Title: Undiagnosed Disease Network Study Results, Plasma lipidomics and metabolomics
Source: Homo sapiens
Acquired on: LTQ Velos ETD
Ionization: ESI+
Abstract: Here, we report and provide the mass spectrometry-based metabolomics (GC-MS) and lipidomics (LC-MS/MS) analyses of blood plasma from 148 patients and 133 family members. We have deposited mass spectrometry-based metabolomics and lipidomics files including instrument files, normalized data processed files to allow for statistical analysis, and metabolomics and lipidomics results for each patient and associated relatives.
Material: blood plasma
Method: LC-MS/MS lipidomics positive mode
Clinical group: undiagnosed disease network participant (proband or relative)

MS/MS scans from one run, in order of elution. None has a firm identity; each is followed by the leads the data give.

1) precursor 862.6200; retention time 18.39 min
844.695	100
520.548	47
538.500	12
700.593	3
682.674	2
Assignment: Best ion formula, uncertain: C46H88NO13+. This scan alone may not settle the call. Much of the strong signal is not assigned to this ion.

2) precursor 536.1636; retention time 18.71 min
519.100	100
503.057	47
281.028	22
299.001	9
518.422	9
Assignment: Likely siloxane background ion. This scan alone may not settle the call. Confidence 0.93.

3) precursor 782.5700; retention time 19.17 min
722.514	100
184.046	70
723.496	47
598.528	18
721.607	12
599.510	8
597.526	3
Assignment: A weak lead: PC 36:4, C44H80NO8P, [M+H]+. This scan alone may not settle the call. Confidence 0.64.
Fragment ions: 723.496: C41H72O8P+ (loss of C3H9N) | 722.514: C41H73NO7P+ (loss of C3H8O)

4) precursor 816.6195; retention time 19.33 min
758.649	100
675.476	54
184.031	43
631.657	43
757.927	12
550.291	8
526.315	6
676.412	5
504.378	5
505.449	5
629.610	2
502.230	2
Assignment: Best ion formula, uncertain: C44H87N3O8P+. Another ion of the same compound would help confirm this.

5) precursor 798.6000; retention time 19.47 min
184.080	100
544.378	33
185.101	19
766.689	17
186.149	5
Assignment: Best ion formula, uncertain: C45H85NO8P+. This scan alone may not settle the call.

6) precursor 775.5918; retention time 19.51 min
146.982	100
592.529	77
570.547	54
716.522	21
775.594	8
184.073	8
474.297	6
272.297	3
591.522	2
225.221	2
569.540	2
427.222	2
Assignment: Best ion formula, uncertain: C42H84N2O8P+. This scan alone may not settle the call. Confidence 0.69.
Fragment ions: 775.594: C42H84N2O8P+ precursor | 716.522: C39H75NO8P+ (loss of C3H9N) | 592.529: C37H70NO4+ (loss of C5H14NO4P) | 570.547: C35H72NO4+ | 474.297: C24H45NO6P+ | 184.073: C5H15NO4P+

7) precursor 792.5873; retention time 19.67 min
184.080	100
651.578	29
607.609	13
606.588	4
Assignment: Best ion formula, uncertain: C46H83NO7P+.

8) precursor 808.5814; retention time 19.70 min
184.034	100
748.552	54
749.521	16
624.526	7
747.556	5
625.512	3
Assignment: Best ion formula, uncertain: C46H83NO8P+.

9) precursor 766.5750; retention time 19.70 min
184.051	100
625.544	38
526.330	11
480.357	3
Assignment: Best ion formula, uncertain: C44H81NO7P+. This scan alone may not settle the call. Confidence 0.68.
Fragment ions: 625.544: C41H71NO3+• | 526.330: C28H49NO6P+ | 184.051: C12H8O2+•

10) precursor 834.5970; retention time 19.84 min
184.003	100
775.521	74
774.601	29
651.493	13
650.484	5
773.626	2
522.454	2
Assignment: Likely the lipid PC 38:3 (C46H86NO8P, [M+Na]+). Another ion of the same compound would help confirm this. Confidence 0.77.
Fragment ions: 774.601: C43H85NO8P+ (loss of C3HNa)

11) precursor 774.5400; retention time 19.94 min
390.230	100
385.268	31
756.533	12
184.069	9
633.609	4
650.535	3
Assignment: Best ion formula, uncertain: C45H77NO7P+. This scan alone may not settle the call. Confidence 0.70.
Fragment ions: 756.533: C45H75NO6P+ (loss of H2O) | 390.230: C23H35O3P+•

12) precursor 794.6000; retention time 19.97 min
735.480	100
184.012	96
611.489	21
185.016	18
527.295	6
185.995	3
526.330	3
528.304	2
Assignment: Best ion formula, uncertain: C46H85NO7P+.

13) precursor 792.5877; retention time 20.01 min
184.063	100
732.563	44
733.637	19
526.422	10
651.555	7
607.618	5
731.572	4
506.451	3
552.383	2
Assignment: Best ion formula, uncertain: C46H83NO7P+. This scan alone may not settle the call. Much of the strong signal is not assigned to this ion.

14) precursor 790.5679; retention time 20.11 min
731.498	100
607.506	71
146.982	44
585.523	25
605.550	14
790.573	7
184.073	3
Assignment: C44H82NNaO7P+; most likely C44H82NO7P as [M+Na]+. No structure assigned. Class: Glycerophospholipids. Confidence 0.75.
Fragment ions: 790.573: C44H82NNaO7P+ precursor | 731.498: C41H73NaO7P+ (loss of C3H9N) | 605.550: C39H73O4+ (loss of C5H9NNaO3P) | 585.523: C39H69O3+ | 146.982: C2H5NaO4P+

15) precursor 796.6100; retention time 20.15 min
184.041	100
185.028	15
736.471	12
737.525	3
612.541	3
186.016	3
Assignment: Best ion formula, uncertain: C46H85NO7P+. What was isolated is the M+2 isotope of that ion.

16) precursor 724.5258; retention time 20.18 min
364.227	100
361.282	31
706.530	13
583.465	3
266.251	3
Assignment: Best ion formula, uncertain: C41H75NO7P+. Confidence 0.61.
Fragment ions: 364.227: C24H30NO2+

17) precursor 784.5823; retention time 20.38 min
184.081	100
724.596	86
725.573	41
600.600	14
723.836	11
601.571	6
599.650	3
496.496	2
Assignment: Best ion formula, uncertain: C44H83NO8P+. This scan alone may not settle the call.

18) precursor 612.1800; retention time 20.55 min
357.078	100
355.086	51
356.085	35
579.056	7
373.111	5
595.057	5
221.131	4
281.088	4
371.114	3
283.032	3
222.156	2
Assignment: Likely siloxane background ion. This scan alone may not settle the call. Confidence 0.91.

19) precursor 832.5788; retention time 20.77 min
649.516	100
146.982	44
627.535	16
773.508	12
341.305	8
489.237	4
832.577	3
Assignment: A weak lead: PC 38:4, C46H84NO8P, [M+Na]+. Confidence 0.50.
Fragment ions: 832.577: C46H84NNaO8P+ precursor | 773.508: C43H75NaO8P+ (loss of C3H9N) | 627.535: C41H71O4+ | 489.237: C25H39NaO6P+ | 341.305: C21H41O3+ | 146.982: C2H5NaO4P+

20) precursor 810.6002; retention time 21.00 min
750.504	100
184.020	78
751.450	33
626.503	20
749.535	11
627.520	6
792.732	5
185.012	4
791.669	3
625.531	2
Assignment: Best ion formula, uncertain: C46H85NO8P+. This scan alone may not settle the call. Much of the strong signal is not assigned to this ion.

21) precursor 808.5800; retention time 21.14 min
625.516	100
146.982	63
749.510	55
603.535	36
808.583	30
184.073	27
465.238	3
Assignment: Best ion formula, uncertain: C44H84NNaO8P+. Class: Glycerophospholipids. Confidence 0.64.
Fragment ions: 808.583: C44H84NNaO8P+ precursor | 749.510: C41H75NaO8P+ (loss of C3H9N) | 603.535: C39H71O4+ | 146.982: C2H5NaO4P+

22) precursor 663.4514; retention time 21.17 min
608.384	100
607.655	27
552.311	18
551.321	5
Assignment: Ion formula C42H64O4P+; adduct and structure open. This scan alone may not settle the call. Much of the strong signal is not assigned to this ion.

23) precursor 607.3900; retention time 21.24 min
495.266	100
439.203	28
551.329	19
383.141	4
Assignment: C38H56O4P+; most likely C38H55O4P as [M+H]+. No structure assigned. Confidence 0.88.
Candidates for C38H55O4P [M+H]+, with the chance of each: CC(C)(C)c1ccc(OP(=O)(Oc2ccc(C(C)(C)C)cc2C(C)(C)C)Oc2ccc(C(C)(C)C)cc2C(C)(C)C)cc1 (in silico) (0.16) | (2-tert-butylphenyl) bis(2,4-ditert-butylphenyl) phosphate, CC(C)(C)c1ccc(OP(=O)(Oc2ccccc2C(C)(C)C)Oc2ccc(C(C)(C)C)cc2C(C)(C)C)c(C(C)(C)C)c1 (0.04) | other (0.80)
Fragment ions: 551.329: C34H48O4P+ (loss of C4H8) | 495.266: C30H40O4P+ (loss of C8H16) | 439.203: C26H32O4P+ (loss of C12H24)

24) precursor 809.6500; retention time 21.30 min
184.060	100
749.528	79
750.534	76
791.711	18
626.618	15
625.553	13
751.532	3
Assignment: Best ion formula, uncertain: C47H90N2O6P+. This scan alone may not settle the call. Much of the strong signal is not assigned to this ion.

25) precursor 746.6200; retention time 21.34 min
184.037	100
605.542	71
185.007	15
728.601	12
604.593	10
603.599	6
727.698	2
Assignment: Best ion formula, uncertain: C42H86N2O6P+. What was isolated is the M+1 isotope of that ion. Confidence 0.58.
